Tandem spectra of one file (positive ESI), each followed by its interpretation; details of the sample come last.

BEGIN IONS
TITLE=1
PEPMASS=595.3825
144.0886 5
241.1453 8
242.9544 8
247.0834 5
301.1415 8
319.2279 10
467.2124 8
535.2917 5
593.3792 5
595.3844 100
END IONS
Ion formula probably C31H56NaO9+. This ion alone may not settle the call. Observed at 435 s.

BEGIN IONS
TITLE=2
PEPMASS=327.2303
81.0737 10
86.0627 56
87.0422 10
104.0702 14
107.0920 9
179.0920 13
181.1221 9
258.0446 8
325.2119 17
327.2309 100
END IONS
Ion formula probably C22H31O2+. This scan alone may not settle the call. Observed at 436 s.

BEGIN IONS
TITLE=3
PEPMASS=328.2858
81.0710 10 C6H9+
86.0606 100 C4H8NO+
87.0451 44 C4H7O2+
93.0694 11 C7H9+
95.0876 27
104.0703 20 C4H10NO2+
109.1036 9
119.0889 9
150.1107 9 C6H16NO3+
326.3799 12
END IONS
Likely formula C19H37NO3 ([M+H]+, ion C19H38NO3+). This scan alone may not settle the call. Estimated probability 0.78. Observed at 437 s.

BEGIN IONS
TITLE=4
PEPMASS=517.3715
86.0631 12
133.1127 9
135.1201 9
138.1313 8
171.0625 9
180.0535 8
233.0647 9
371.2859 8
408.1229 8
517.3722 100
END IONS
Ion formula probably C26H54NaO8+. This ion alone may not settle the call. Observed at 441 s.

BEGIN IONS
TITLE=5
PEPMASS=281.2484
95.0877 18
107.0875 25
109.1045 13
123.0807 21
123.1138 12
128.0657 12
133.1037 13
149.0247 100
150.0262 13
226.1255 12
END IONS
Ion formula probably C18H33O2+. This scan alone may not settle the call. Some main peaks are unassigned, so the spectrum may be mixed. Observed at 451 s.

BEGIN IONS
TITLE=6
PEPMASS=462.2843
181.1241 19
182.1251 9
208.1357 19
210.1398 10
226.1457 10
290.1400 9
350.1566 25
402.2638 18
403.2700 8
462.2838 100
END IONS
Mass differences fit C2H4O2 to 402.2638. Observed at 457 s.

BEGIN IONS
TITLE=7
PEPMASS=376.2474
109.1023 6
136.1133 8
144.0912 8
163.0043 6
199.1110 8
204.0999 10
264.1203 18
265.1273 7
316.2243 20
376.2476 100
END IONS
Ion formula probably C22H34NO4+. Observed at 459 s.

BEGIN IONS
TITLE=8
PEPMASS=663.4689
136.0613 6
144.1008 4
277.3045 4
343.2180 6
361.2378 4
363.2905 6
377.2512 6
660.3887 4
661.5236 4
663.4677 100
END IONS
Ion formula probably C33H68NaO11+. This ion alone may not settle the call. Observed at 459 s.

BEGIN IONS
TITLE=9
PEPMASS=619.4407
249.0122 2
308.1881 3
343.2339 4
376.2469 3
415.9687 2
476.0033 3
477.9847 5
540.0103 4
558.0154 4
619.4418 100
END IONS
Ion formula probably C31H64NaO10+. This ion alone may not settle the call. Observed at 460 s.

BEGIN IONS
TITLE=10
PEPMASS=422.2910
109.0640 14 C7H9O+
136.0777 24
204.1433 16
206.1527 13 C13H20NO+
208.1351 26 C12H18NO2+
209.1212 19
250.1461 100 C14H20NO3+
251.1482 21
310.1662 13 C16H24NO5+
422.2877 46 C24H40NO5+ (precursor)
END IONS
Ion formula probably C24H40NO5+. This scan alone may not settle the call. Estimated probability 0.79. Observed at 465 s.

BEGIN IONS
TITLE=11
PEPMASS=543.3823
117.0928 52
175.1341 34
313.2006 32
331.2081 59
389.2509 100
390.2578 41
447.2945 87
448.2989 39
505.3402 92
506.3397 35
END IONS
Small ions: 117.0928 C6H13O2+. Candidate ion formulas, none certain: C29H55N2O5S+ (85% of fragment height). Observed at 470 s.

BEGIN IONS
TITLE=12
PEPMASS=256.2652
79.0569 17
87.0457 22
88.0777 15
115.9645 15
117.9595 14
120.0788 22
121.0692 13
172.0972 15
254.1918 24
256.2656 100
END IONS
Ion formula probably C16H34NO+. This scan alone may not settle the call. Some main peaks are unassigned, so the spectrum may be mixed. Observed at 484 s.

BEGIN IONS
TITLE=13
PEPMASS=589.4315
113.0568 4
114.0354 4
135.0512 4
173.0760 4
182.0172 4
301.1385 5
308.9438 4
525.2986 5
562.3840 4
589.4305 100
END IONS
Ion formula probably C30H62NaO9+. This ion alone may not settle the call. Observed at 486 s.

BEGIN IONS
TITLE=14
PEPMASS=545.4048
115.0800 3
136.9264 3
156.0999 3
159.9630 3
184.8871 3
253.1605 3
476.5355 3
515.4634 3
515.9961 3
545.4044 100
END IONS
Ion formula probably C28H58NaO8+. This ion alone may not settle the call. Observed at 487 s.

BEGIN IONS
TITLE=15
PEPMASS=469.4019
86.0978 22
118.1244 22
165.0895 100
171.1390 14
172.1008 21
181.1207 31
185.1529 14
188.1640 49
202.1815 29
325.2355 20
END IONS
Small ions: 118.1244 C6H16NO+, 86.0978 C5H12N+. Commonly read as 86.0978 (leucine or isoleucine immonium), though other structures fit. Candidate ion formulas, none certain: C27H53N2O4+ (85% of fragment height). Observed at 494 s.

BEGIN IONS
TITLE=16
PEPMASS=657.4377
107.0487 11 C7H7O+
163.1122 22 C11H15O+
267.1237 100 C14H19O5+
268.1278 20
323.1874 87 C18H27O5+
324.1917 18
415.1764 39 C23H27O7+
433.1874 17 C23H29O8+
471.2415 28 C27H35O7+
527.3004 14 C31H43O7+
END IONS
[M+H]+ of C39H60O8; best candidate, uncertain: CC(C)(C)c1cc(CCC(=O)OCC(CO)(CO)COC(=O)CCc2cc(C(C)(C)C)c(O)c(C(C)(C)C)c2)cc(C(C)(C)C)c1O. Class: Benzene and substituted derivatives. Estimated probability 0.64. Observed at 499 s.
Structure candidates for C39H60O8 [M+H]+, most likely first: CC(C)(C)c1cc(CCC(=O)OCC(CO)(CO)COC(=O)CCc2cc(C(C)(C)C)c(O)c(C(C)(C)C)c2)cc(C(C)(C)C)c1O (64%); CC(C)(C)c1cc(CCC(=O)OCC(C)(COC(=O)CCc2cc(C(C)(C)C)c(O)c(C(C)(C)C)c2)C(O)O)cc(C(C)(C)C)c1O (7%); none of these (29%)

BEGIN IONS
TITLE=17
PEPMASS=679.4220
158.0805 8
180.8978 8
205.1189 11 C11H18NaO2+
221.1526 8
291.2866 9
365.1382 7
378.9946 8
507.3419 8
621.3706 8 C36H54NaO7+ loss of C3H6O
679.4200 100 C39H60NaO8+ (precursor)
END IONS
[M+Na]+ of C39H60O8; best candidate, uncertain: CC(C)(C)c1cc(CCC(=O)OCC(CO)(CO)COC(=O)CCc2cc(C(C)(C)C)c(O)c(C(C)(C)C)c2)cc(C(C)(C)C)c1O. This ion alone may not settle the call. Estimated probability 0.53. Observed at 501 s.

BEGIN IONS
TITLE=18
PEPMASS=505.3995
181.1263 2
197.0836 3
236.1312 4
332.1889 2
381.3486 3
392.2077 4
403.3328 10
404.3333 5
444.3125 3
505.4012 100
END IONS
Ion formula probably C28H54N2NaO4+. This ion alone may not settle the call. Observed at 506 s.

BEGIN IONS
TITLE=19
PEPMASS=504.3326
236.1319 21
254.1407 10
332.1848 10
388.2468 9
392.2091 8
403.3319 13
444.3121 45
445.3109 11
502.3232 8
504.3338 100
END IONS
Mass differences fit C2H4O2 to 444.3121. Observed at 513 s.

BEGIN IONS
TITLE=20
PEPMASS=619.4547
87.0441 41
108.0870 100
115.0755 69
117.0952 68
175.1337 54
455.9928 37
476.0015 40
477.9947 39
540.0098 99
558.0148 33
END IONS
Small ions: 87.0441 C4H7O2+. Observed at 514 s.

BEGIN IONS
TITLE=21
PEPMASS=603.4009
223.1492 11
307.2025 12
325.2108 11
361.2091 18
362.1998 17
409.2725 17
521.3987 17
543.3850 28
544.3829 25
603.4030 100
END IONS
Mass differences fit C2H4O2 to 543.3850. Observed at 514 s.

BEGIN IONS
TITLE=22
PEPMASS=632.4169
348.1412 6 C16H23NNaO6+
389.2524 5
447.2938 6
460.2696 24 C24H39NNaO6+
520.2908 15 C26H43NNaO8+
572.3912 25 C32H55NNaO6+ loss of C2H4O2
573.4000 7
576.3900 7
630.4042 8
632.4169 100 C34H59NNaO8+ (precursor)
END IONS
Ion formula probably C34H59NNaO8+. This scan alone may not settle the call. Estimated probability 0.73. Observed at 520 s.

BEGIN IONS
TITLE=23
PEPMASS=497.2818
223.0901 5
281.1842 4
335.2191 10
337.2469 5
385.1565 6 C20H27NaO4P+
441.2183 46 C24H35NaO4P+ loss of C4H8
442.2223 14
494.5680 6
495.2444 9
497.2809 100 C28H43NaO4P+ (precursor)
END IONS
Likely formula C28H43O4P ([M+Na]+, ion C28H43NaO4P+). This ion alone may not settle the call. Estimated probability 0.80. Observed at 521 s.

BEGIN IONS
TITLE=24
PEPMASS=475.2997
147.1175 6 C11H15+
251.0493 100
252.0545 16
307.1119 94 C16H20O4P+
307.2657 3
308.1157 19
363.1751 93 C20H28O4P+
364.1785 16
365.1777 4
419.2366 5 C24H36O4P+ loss of C4H8
END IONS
Likely formula C28H43O4P ([M+H]+, ion C28H44O4P+). Estimated probability 0.88. Observed at 522 s.
Structure candidates for C28H43O4P [M+H]+, most likely first: bis(2,4-ditert-butylphenyl) hydrogen phosphate, CC(C)(C)c1ccc(OP(=O)(O)Oc2ccc(C(C)(C)C)cc2C(C)(C)C)c(C(C)(C)C)c1 (30%); bis(2,6-ditert-butylphenyl) hydrogen phosphate, CC(C)(C)c1cccc(C(C)(C)C)c1OP(=O)(O)Oc1c(C(C)(C)C)cccc1C(C)(C)C (7%); CC(C)(C)CC(C)(C)c1ccc(OP(=O)(O)Oc2ccc(C(C)(C)CC(C)(C)C)cc2)cc1 (4%); bis(3,5-ditert-butylphenyl) hydrogen phosphate, CC(C)(C)c1cc(OP(=O)(O)Oc2cc(C(C)(C)C)cc(C(C)(C)C)c2)cc(C(C)(C)C)c1 (3%); none of these (56%)

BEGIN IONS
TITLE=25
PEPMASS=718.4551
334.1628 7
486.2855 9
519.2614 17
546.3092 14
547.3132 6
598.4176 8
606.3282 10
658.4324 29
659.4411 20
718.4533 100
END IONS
Mass differences fit C2H4O2 to 658.4324. Candidate ion formulas, none certain: C40H64NO10+ (86% of fragment height). Observed at 523 s.

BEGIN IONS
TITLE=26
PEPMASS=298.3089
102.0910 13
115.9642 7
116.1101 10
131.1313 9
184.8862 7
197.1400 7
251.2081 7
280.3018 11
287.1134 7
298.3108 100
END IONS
Ion formula probably C19H40NO+. Observed at 545 s.

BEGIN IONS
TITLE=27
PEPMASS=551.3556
139.0791 27
167.0695 51
185.0809 73 C9H13O4+
305.1676 19
325.0896 22 C13H18NaO8+
379.2094 34 C19H32NaO6+
439.2307 22 C21H36NaO8+
491.3327 43 C27H48NaO6+ loss of C2H4O2
549.3405 55
551.3538 100 C29H52NaO8+ (precursor)
END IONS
Likely formula C29H52O8 ([M+Na]+, ion C29H52NaO8+). This scan alone may not settle the call. Estimated probability 0.77. Observed at 550 s.

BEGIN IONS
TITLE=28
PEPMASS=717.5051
99.0831 36
117.0893 54 C6H13O2+
175.1326 28 C9H19O3+
331.2078 55
389.2529 100
447.2942 76
505.3316 36
564.3790 31
622.4214 34
679.4571 40
END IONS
Ion formula probably C39H74O9P+. This scan alone may not settle the call. Estimated probability 0.63. Observed at 556 s.
Structure candidates for C39H73O9P [M+H]+, most likely first: CCCCCCC=CCCCCCCCCCC(=O)OC(COC(=O)CCCCCCCC=CCCCCCC)COP(=O)(O)OCCO (11%); Phosphatidyl ethanol, CCCCCCC=CCCCCCCCC(=O)OC(COC(=O)CCCCCCCC=CCCCCCCCC)COP(=O)(O)OCCO (7%); none of these (82%)

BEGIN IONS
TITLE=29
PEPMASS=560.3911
177.0904 18
181.1229 11 C11H17O2+
197.0808 7
236.1277 15
336.1399 8 C15H23NNaO6+
448.2660 32 C23H39NNaO6+
449.2693 11
500.3650 8
558.3762 7
560.3906 100 C31H55NNaO6+ (precursor)
END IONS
Ion formula probably C31H55NNaO6+. This scan alone may not settle the call. Estimated probability 0.67. Observed at 559 s.

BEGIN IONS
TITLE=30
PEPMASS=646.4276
234.1483 23
262.1415 13
280.1530 19
391.2075 6
474.2822 8 C25H41NNaO6+
534.3055 15 C27H45NNaO8+
586.4052 22 C33H57NNaO6+ loss of C2H4O2
587.4097 8
644.4136 9
646.4286 100 C35H61NNaO8+ (precursor)
END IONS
Ion formula probably C35H61NNaO8+. This scan alone may not settle the call. Estimated probability 0.73. Observed at 559 s.

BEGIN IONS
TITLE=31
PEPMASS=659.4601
223.1432 13
269.1516 18
334.1222 15
353.2099 15
417.2732 19
465.3287 13
547.3342 20 C28H48N2NaO7+
577.4534 16
599.4365 35 C34H60N2NaO5+ loss of C2H4O2
659.4614 100 C36H64N2NaO7+ (precursor)
END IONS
Likely formula C36H64N2O7 ([M+Na]+, ion C36H64N2NaO7+). This scan alone may not settle the call. Estimated probability 0.84. Observed at 568 s.

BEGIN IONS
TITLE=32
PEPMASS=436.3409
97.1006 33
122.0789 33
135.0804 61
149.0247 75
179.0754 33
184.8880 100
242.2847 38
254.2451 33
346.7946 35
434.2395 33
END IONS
Ion formula probably C26H46NO4+. This scan alone may not settle the call. Some main peaks are unassigned, so the spectrum may be mixed. Observed at 573 s.

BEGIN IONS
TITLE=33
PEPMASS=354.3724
102.0907 4 C5H12NO+
130.1235 2 C7H16NO+
158.1536 4 C9H20NO+
172.1684 3 C10H22NO+
186.1868 4 C11H24NO+
219.1369 3
284.2957 40 C18H38NO+ loss of C5H10
285.2974 5
286.3053 3
354.3715 100 C23H48NO+ (precursor)
END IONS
Likely amylamine-C18:0, CCCCCCCCCCCCCCCCCC(=O)NCCCCC or a close isomer (C23H47NO, [M+H]+). Estimated probability 0.75. Observed at 593 s.
Structure candidates for C23H47NO [M+H]+, most likely first: amylamine-C18:0, CCCCCCCCCCCCCCCCCC(=O)NCCCCC (20%); N-(3-methylbutyl)octadecanamide, CCCCCCCCCCCCCCCCCC(=O)NCCC(C)C (15%); N-octadecylpentanamide, CCCCCCCCCCCCCCCCCCNC(=O)CCCC (3%); none of these (62%)

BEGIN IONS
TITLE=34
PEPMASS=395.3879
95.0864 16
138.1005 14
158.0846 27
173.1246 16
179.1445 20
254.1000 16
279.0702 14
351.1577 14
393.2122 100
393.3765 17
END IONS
Small ions: 95.0864 C7H11+. Observed at 603 s.

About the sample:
Source given for the study: environmental samples
Acquired on: maXis
Preparation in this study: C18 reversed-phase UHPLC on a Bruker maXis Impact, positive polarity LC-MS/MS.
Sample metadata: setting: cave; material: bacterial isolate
Study: Cave Bacteria Metabolic Profiling
Tags: Cave Bacteria
Repository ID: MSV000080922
